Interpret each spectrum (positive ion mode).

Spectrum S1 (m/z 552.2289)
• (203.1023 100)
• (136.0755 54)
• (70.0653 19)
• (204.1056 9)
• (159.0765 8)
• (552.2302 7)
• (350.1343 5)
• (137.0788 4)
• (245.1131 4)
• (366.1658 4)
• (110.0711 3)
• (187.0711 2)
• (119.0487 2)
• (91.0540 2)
[M+H]+ of C24H33N5O10; a weak lead is CC(NC(=O)C(N)CC(=O)O)C(=O)NC(Cc1ccc(O)cc1)C(=O)N1CCCC1C(=O)NC(CO)C(=O)O or something close to it. Likely class: Polypeptides. Observed at 1.1 min.
Fragment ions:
m/z 552.2302 precursor
m/z 350.1343 C16H20N3O6+
m/z 245.1131 C10H17N2O5+
m/z 203.1023 C8H15N2O4+
m/z 159.0765 C6H11N2O3+
m/z 136.0755 C8H10NO+
m/z 70.0653 C4H8N+
Chance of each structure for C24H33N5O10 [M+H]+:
CC(NC(=O)C(N)CC(=O)O)C(=O)NC(Cc1ccc(O)cc1)C(=O)N1CCCC1C(=O)NC(CO)C(=O)O (24%)
NCC(=O)NC(CCC(=O)O)C(=O)NC(Cc1ccc(O)cc1)C(=O)N1CCCC1C(=O)NC(CO)C(=O)O (in silico) (3%)
not listed (73%)

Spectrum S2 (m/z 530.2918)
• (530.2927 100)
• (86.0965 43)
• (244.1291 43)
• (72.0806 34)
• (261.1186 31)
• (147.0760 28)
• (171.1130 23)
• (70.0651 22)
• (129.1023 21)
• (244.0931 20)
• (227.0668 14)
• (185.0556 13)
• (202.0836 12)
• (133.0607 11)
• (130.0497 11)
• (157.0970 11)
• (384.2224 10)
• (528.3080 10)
[M+H]+ of C22H39N7O8; a weak lead is CCC(C)C(N)C(=O)NCC(=O)NC(C(=O)NC(CC(N)=O)C(=O)NC(CCC(N)=O)C(=O)O)C(C)C or something close to it. Likely class: Polypeptides. Observed at 1.1 min.
Fragment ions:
m/z 530.2927 precursor
m/z 384.2224 C17H30N5O5+
m/z 261.1186 C9H17N4O5+
m/z 202.0836 C8H8N7+
m/z 185.0556 C7H9N2O4+
m/z 171.1130 C8H15N2O2+
m/z 157.0970 C7H13N2O2+
m/z 147.0760 C5H11N2O3+
m/z 133.0607 C4H9N2O3+
m/z 130.0497 C5H8NO3+
m/z 129.1023 C6H13N2O+
m/z 86.0965 C5H12N+
m/z 72.0806 C4H10N+
m/z 70.0651 C4H8N+
Chance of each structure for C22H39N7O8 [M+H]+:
CCC(C)C(N)C(=O)NCC(=O)NC(C(=O)NC(CC(N)=O)C(=O)NC(CCC(N)=O)C(=O)O)C(C)C (31%)
not listed (69%)

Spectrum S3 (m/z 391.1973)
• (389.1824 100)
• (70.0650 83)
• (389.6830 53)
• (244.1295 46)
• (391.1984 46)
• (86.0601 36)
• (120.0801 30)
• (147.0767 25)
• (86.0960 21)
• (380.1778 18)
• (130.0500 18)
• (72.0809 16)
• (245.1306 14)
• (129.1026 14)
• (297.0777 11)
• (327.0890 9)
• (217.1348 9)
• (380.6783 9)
Low-mass fragments fit 130.0500 C5H8NO3+, 129.1026 C6H13N2O+, 120.0801 C8H10N+, 86.0960 C5H12N+, 86.0601 C4H8NO+, 72.0809 C4H10N+, 70.0650 C4H8N+. Often a marker: 120.0801 (phenylalanine immonium), 86.0960 (leucine or isoleucine immonium), 70.0650 (proline immonium); isomers are possible. Observed at 1.2 min.

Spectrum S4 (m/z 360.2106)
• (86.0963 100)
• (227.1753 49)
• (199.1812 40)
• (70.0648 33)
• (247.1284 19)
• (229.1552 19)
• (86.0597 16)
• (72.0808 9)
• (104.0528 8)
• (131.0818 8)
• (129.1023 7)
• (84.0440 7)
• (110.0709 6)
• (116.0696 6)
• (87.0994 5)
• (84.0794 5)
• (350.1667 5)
Likely formula C16H29N3O6 ([M+H]+, ion C16H30N3O6+). Observed at 1.2 min.
Fragment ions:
m/z 247.1284 C10H19N2O5+
m/z 229.1552 C11H21N2O3+
m/z 227.1753 C12H23N2O2+
m/z 199.1812 C11H23N2O+
m/z 131.0818 C5H11N2O2+
m/z 129.1023 C6H13N2O+
m/z 116.0696 C5H10NO2+
m/z 110.0709 C5H8N3+
m/z 86.0963 C5H12N+
m/z 86.0597 C4H8NO+
m/z 84.0440 C4H6NO+
m/z 72.0808 C4H10N+
m/z 70.0648 C4H8N+
Chance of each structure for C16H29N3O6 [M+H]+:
Ile-Ile-Asp, CCC(C)C(N)C(=O)NC(C(=O)NC(CC(=O)O)C(=O)O)C(C)CC (11%)
Ile-Leu-Asp, CCC(C)C(N)C(=O)NC(CC(C)C)C(=O)NC(CC(=O)O)C(=O)O (9%)
Leu-Ile-Asp, CCC(C)C(NC(=O)C(N)CC(C)C)C(=O)NC(CC(=O)O)C(=O)O (8%)
Leu-Leu-Asp, CC(C)CC(N)C(=O)NC(CC(C)C)C(=O)NC(CC(=O)O)C(=O)O (6%)
not listed (66%)

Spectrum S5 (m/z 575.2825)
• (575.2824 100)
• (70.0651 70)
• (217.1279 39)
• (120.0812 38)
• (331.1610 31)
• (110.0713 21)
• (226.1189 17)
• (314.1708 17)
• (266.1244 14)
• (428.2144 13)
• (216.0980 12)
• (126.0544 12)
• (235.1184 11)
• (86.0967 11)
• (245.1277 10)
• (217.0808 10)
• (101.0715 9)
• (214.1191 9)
[M+H]+ of C27H38N6O8; probably NC(=O)CCC(NC(=O)C1CCCN1C(=O)C1CCCN1C(=O)C(N)Cc1ccccc1)C(=O)NC(CO)C(=O)O or a near isomer. Likely class: Polypeptides. Observed at 1.5 min.
Fragment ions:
m/z 575.2824 precursor
m/z 428.2144 C18H30N5O7+
m/z 331.1610 C13H23N4O6+
m/z 314.1708 C14H24N3O5+
m/z 245.1277 C14H17N2O2+
m/z 226.1189 C10H16N3O3+
m/z 217.0808 C8H13N2O5+
m/z 216.0980 C8H14N3O4+
m/z 214.1191 C9H16N3O3+
m/z 126.0544 C6H8NO2+
m/z 120.0812 C8H10N+
m/z 110.0713 C5H8N3+
m/z 101.0715 C4H9N2O+
m/z 86.0967 C5H12N+
m/z 70.0651 C4H8N+
Chance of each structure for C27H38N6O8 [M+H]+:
NC(=O)CCC(NC(=O)C1CCCN1C(=O)C1CCCN1C(=O)C(N)Cc1ccccc1)C(=O)NC(CO)C(=O)O (73%)
not listed (27%)

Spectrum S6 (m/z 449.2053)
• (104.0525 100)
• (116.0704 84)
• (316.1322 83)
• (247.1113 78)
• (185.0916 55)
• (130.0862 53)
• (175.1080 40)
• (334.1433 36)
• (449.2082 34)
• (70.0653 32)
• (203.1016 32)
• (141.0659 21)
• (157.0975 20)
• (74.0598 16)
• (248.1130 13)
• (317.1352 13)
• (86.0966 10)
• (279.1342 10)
[M+H]+ of C18H32N4O7S; a weak lead is CSCCC(NC(=O)C(NC(=O)C(N)C(C)O)C(C)O)C(=O)N1CCCC1C(=O)O or something close to it. Likely class: Carboxylic acids and derivatives. Observed at 1.5 min.
Fragment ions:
m/z 449.2082 precursor
m/z 334.1433 C13H24N3O5S+
m/z 316.1322 C13H22N3O4S+
m/z 279.1342 C14H19N2O4+
m/z 247.1113 C10H19N2O3S+
m/z 203.1016 C8H15N2O4+
m/z 185.0916 C8H13N2O3+
m/z 175.1080 C7H15N2O3+
m/z 157.0975 C7H13N2O2+
m/z 141.0659 C6H9N2O2+
m/z 130.0862 C6H12NO2+
m/z 116.0704 C5H10NO2+
m/z 104.0525 C4H10NS+
m/z 86.0966 C5H12N+
m/z 74.0598 C3H8NO+
m/z 70.0653 C4H8N+
Chance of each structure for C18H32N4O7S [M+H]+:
CSCCC(NC(=O)C(NC(=O)C(N)C(C)O)C(C)O)C(=O)N1CCCC1C(=O)O (53%)
not listed (47%)

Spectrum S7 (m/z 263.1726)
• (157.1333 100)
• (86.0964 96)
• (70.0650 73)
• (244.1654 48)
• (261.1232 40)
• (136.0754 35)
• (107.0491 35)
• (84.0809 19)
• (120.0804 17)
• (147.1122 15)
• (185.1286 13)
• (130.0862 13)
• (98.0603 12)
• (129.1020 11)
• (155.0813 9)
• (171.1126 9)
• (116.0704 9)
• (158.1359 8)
Low-mass fragments fit 147.1122 C6H15N2O2+, 116.0704 C5H10NO2+, 98.0603 C5H8NO+, 86.0964 C5H12N+, 84.0809 C5H10N+, 70.0650 C4H8N+. Often a marker: 86.0964 (leucine or isoleucine immonium), 84.0809 (lysine or pipecolate immonium), 70.0650 (proline immonium); isomers are possible. Observed at 1.6 min.

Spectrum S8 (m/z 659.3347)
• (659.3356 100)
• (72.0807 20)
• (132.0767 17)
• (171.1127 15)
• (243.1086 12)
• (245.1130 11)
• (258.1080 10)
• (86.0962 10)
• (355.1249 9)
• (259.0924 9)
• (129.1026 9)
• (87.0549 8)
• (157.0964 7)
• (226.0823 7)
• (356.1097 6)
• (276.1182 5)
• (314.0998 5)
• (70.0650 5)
Likely formula C27H46N8O11 ([M+H]+, ion C27H47N8O11+). Observed at 1.6 min.
Fragment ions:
m/z 659.3356 precursor
m/z 314.0998 C13H12N7O3+
m/z 276.1182 C10H18N3O6+
m/z 258.1080 C10H16N3O5+
m/z 171.1127 C8H15N2O2+
m/z 157.0964 C7H13N2O2+
m/z 132.0767 C4H10N3O2+
m/z 129.1026 C6H13N2O+
m/z 87.0549 C3H7N2O+
m/z 86.0962 C5H12N+
m/z 72.0807 C4H10N+
m/z 70.0650 C4H8N+

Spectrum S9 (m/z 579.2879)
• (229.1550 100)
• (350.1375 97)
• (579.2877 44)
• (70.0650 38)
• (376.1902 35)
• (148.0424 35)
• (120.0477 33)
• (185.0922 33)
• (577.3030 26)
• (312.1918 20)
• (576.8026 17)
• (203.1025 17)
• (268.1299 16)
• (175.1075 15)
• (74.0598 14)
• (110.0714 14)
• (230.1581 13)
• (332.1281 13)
Likely formula C24H43N5O9S ([M+H]+, ion C24H44N5O9S+). What was isolated is the M+1 isotope of that ion. Observed at 2.0 min.

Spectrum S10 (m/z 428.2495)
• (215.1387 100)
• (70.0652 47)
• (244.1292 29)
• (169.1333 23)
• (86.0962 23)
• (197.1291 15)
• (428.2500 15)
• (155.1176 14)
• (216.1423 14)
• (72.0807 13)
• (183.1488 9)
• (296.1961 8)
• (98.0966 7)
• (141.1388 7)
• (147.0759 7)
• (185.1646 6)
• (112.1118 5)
Tentative composition C19H34N5O6+. The call may need more than this one scan. Observed at 2.2 min.
Fragment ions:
m/z 428.2500 precursor
m/z 296.1961 C15H26N3O3+
m/z 244.1292 C10H18N3O4+
m/z 215.1387 C10H19N2O3+
m/z 197.1291 C10H17N2O2+
m/z 185.1646 C10H21N2O+
m/z 183.1488 C10H19N2O+
m/z 169.1333 C9H17N2O+
m/z 155.1176 C8H15N2O+
m/z 147.0759 C5H11N2O3+
m/z 141.1388 C8H17N2+
m/z 112.1118 C7H14N+
m/z 98.0966 C6H12N+
m/z 86.0962 C5H12N+
m/z 72.0807 C4H10N+
m/z 70.0652 C4H8N+
Chance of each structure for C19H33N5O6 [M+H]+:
CC(C)C(NC(=O)CN)C(=O)NCC(=O)NC(C(=O)N1CCCC1C(=O)O)C(C)C (32%)
not listed (68%)

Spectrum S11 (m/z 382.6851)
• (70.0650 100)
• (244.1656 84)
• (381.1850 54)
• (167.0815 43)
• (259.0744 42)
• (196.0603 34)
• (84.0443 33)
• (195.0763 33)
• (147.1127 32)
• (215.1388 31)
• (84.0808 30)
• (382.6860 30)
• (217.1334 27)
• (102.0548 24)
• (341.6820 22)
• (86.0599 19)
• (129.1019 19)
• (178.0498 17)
Low-mass fragments fit 147.1127 C6H15N2O2+, 102.0548 C4H8NO2+, 86.0599 C4H8NO+, 84.0808 C5H10N+, 84.0443 C4H6NO+, 70.0650 C4H8N+. Often a marker: 84.0808 (lysine or pipecolate immonium), 84.0443 (glutamate or glutamine fragment), 70.0650 (proline immonium); isomers are possible. Observed at 2.3 min.

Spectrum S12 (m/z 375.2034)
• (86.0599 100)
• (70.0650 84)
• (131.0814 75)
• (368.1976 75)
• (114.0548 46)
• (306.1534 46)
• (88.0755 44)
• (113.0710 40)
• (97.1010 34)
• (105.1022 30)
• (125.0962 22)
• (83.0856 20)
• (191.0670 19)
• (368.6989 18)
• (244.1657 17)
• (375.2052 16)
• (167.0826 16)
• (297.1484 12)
Low-mass fragments fit 131.0814 C5H11N2O2+, 125.0962 C8H13O+, 114.0548 C5H8NO2+, 113.0710 C5H9N2O+, 105.1022 C4H13N2O+, 97.1010 C7H13+, 88.0755 C4H10NO+, 86.0599 C4H8NO+, 83.0856 C6H11+, 70.0650 C4H8N+. Often a marker: 70.0650 (proline immonium); isomers are possible. Observed at 2.3 min.

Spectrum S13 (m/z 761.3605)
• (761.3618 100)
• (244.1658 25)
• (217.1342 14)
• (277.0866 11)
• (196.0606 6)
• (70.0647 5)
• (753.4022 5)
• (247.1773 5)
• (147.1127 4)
Low-mass fragments fit 147.1127 C6H15N2O2+, 70.0647 C4H8N+. Often a marker: 70.0647 (proline immonium); isomers are possible. Observed at 2.3 min.

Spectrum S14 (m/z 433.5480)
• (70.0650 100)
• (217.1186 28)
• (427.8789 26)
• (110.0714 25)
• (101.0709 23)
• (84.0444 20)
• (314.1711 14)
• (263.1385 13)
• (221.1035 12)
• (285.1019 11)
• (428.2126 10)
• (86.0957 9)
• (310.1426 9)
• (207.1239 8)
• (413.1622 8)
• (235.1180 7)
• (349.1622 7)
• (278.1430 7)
Low-mass fragments fit 101.0709 C4H9N2O+, 86.0957 C5H12N+, 84.0444 C4H6NO+, 70.0650 C4H8N+. Often a marker: 84.0444 (glutamate or glutamine fragment), 70.0650 (proline immonium); isomers are possible. Observed at 2.4 min.

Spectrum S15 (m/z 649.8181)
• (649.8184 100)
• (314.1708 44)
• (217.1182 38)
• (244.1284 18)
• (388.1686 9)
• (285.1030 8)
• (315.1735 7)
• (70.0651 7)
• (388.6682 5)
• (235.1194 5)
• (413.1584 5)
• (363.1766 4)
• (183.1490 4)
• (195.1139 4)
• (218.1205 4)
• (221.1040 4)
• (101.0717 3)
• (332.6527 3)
Low-mass fragments fit 101.0717 C4H9N2O+, 70.0651 C4H8N+. Often a marker: 70.0651 (proline immonium); isomers are possible. Observed at 2.4 min.

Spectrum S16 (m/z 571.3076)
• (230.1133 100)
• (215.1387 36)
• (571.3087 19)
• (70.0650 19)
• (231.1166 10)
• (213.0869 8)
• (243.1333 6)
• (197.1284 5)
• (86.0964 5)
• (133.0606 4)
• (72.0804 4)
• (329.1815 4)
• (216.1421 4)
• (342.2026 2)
Low-mass fragments fit 70.0650 C4H8N+. Often a marker: 70.0650 (proline immonium); isomers are possible. Observed at 2.7 min.

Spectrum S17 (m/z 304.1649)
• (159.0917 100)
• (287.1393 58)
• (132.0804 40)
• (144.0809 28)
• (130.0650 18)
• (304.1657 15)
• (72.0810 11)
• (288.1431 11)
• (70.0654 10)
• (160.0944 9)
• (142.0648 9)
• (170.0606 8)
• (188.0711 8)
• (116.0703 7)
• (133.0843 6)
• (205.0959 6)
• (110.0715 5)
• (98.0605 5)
[M+H]+ of C16H21N3O3; a weak lead is tryptophylvaline, CC(C)C(NC(=O)C(N)Cc1c[nH]c2ccccc12)C(=O)O or something close to it. Likely class: Carboxylic acids and derivatives. Observed at 2.7 min.
Fragment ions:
m/z 304.1657 precursor
m/z 287.1393 C16H19N2O3+ (loss of NH3)
m/z 205.0959 C11H13N2O2+ (loss of C5H9NO)
m/z 188.0711 C11H10NO2+
m/z 170.0606 C11H8NO+
m/z 159.0917 C10H11N2+
m/z 144.0809 C10H10N+
m/z 142.0648 C10H8N+
m/z 132.0804 C9H10N+
m/z 130.0650 C9H8N+
m/z 116.0703 C5H10NO2+
m/z 110.0715 C5H8N3+
m/z 98.0605 C5H8NO+
m/z 72.0810 C4H10N+
m/z 70.0654 C4H8N+
Chance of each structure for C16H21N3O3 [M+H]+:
tryptophylvaline, CC(C)C(NC(=O)C(N)Cc1c[nH]c2ccccc12)C(=O)O (43%)
not listed (57%)

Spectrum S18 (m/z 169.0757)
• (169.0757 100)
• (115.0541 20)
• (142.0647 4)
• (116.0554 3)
[M+H]+ of C11H8N2; a weak lead is Norharman, c1ccc2c(c1)[nH]c1cnccc12 or something close to it. Likely class: Indoles and derivatives. Observed at 2.7 min.
Fragment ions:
m/z 169.0757 precursor
m/z 142.0647 C10H8N+ (loss of HCN)
m/z 115.0541 C9H7+ (loss of C2H2N2)
Chance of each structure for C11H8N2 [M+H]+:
Norharman, c1ccc2c(c1)[nH]c1cnccc12 (27%)
5-Carboline, c1ccc2c(c1)[nH]c1ccncc12 (4%)
not listed (69%)

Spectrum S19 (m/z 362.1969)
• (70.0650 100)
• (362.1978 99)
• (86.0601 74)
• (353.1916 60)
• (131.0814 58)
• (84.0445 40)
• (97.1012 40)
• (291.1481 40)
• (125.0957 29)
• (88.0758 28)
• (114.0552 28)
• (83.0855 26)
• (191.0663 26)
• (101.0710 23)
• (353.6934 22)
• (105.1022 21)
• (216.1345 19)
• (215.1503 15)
Low-mass fragments fit 131.0814 C5H11N2O2+, 114.0552 C5H8NO2+, 105.1022 C4H13N2O+, 101.0710 C4H9N2O+, 97.1012 C7H13+, 88.0758 C4H10NO+, 86.0601 C4H8NO+, 84.0445 C4H6NO+, 83.0855 C6H11+, 70.0650 C4H8N+. Often a marker: 84.0445 (glutamate or glutamine fragment), 70.0650 (proline immonium); isomers are possible. Observed at 2.8 min.

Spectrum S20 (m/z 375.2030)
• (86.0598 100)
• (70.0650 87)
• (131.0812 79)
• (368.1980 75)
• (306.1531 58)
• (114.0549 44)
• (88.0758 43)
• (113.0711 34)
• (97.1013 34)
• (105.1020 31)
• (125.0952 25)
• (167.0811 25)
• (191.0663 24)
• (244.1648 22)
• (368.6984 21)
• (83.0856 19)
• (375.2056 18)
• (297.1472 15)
Low-mass fragments fit 131.0812 C5H11N2O2+, 114.0549 C5H8NO2+, 113.0711 C5H9N2O+, 105.1020 C4H13N2O+, 97.1013 C7H13+, 88.0758 C4H10NO+, 86.0598 C4H8NO+, 83.0856 C6H11+, 70.0650 C4H8N+. Often a marker: 70.0650 (proline immonium); isomers are possible. Observed at 2.9 min.

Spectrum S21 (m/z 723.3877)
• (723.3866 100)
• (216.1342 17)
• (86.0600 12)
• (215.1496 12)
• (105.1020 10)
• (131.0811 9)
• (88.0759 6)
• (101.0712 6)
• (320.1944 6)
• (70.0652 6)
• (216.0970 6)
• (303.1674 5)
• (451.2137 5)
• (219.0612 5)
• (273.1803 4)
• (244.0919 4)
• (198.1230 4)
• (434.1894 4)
Likely formula C29H54N8O13 ([M+H]+, ion C29H55N8O13+). Observed at 2.9 min.
Fragment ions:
m/z 723.3866 precursor
m/z 273.1803 C13H25N2O4+
m/z 244.0919 C9H14N3O5+
m/z 216.1342 C9H18N3O3+
m/z 216.0970 C8H14N3O4+
m/z 215.1496 C9H19N4O2+
m/z 198.1230 C9H16N3O2+
m/z 131.0811 C5H11N2O2+
m/z 105.1020 C4H13N2O+
m/z 101.0712 C4H9N2O+
m/z 88.0759 C4H10NO+
m/z 86.0600 C4H8NO+
m/z 70.0652 C4H8N+

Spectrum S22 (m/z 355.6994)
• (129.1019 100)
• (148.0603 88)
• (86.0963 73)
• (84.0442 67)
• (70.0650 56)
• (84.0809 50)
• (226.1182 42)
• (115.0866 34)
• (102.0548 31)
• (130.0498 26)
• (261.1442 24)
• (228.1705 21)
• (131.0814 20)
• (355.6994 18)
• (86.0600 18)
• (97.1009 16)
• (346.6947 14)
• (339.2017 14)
Low-mass fragments fit 131.0814 C5H11N2O2+, 130.0498 C5H8NO3+, 115.0866 C5H11N2O+, 102.0548 C4H8NO2+, 97.1009 C7H13+, 86.0963 C5H12N+, 86.0600 C4H8NO+, 84.0809 C5H10N+, 84.0442 C4H6NO+, 70.0650 C4H8N+. Often a marker: 86.0963 (leucine or isoleucine immonium), 84.0809 (lysine or pipecolate immonium), 84.0442 (glutamate or glutamine fragment); isomers are possible. Observed at 3.0 min.

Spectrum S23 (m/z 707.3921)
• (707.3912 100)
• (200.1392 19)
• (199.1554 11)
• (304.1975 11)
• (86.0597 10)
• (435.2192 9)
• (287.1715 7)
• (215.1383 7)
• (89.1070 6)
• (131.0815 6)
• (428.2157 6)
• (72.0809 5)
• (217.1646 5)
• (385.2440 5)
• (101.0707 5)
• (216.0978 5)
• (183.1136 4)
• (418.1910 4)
Likely formula C29H54N8O12 ([M+H]+, ion C29H55N8O12+). Observed at 3.1 min.
Fragment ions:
m/z 707.3912 precursor
m/z 304.1975 C12H26N5O4+
m/z 215.1383 C10H19N2O3+
m/z 200.1392 C9H18N3O2+
m/z 199.1554 C9H19N4O+
m/z 183.1136 C9H15N2O2+
m/z 131.0815 C5H11N2O2+
m/z 101.0707 C4H9N2O+
m/z 89.1070 C4H13N2+
m/z 86.0597 C4H8NO+
m/z 72.0809 C4H10N+

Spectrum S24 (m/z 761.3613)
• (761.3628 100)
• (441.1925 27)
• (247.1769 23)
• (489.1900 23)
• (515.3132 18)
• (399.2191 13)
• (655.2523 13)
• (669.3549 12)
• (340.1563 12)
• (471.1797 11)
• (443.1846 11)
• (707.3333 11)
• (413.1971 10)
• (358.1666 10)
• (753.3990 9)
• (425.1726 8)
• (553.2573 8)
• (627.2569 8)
Losses from the precursor: 3 H2O to 707.3333. Observed at 3.4 min.

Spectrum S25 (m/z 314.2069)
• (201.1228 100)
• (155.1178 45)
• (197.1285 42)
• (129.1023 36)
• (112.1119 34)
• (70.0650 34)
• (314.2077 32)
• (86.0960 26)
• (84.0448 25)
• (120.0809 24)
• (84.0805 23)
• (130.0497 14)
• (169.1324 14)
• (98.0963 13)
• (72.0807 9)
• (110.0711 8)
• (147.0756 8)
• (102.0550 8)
Likely formula C15H27N3O4 ([M+H]+, ion C15H28N3O4+). Observed at 3.7 min.
Fragment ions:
m/z 314.2077 precursor
m/z 201.1228 C9H17N2O3+
m/z 197.1285 C10H17N2O2+
m/z 155.1178 C8H15N2O+
m/z 147.0756 C5H11N2O3+
m/z 130.0497 C5H8NO3+
m/z 129.1023 C6H13N2O+
m/z 120.0809 C8H10N+
m/z 112.1119 C7H14N+
m/z 110.0711 C5H8N3+
m/z 102.0550 C4H8NO2+
m/z 98.0963 C6H12N+
m/z 86.0960 C5H12N+
m/z 84.0805 C5H10N+
m/z 84.0448 C4H6NO+
m/z 72.0807 C4H10N+
m/z 70.0650 C4H8N+

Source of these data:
Sample origin: Burkholderia cenocepacia
Mass spectrometer: impact II
Preparation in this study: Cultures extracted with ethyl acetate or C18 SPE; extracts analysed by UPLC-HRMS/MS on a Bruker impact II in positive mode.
Genotype: hmgA mutant (pyomelanin-producing)
Medium: M9 minimal medium
Strain: K56-2
Extract: C18 SPE
Method: positive mode, impact II
Title: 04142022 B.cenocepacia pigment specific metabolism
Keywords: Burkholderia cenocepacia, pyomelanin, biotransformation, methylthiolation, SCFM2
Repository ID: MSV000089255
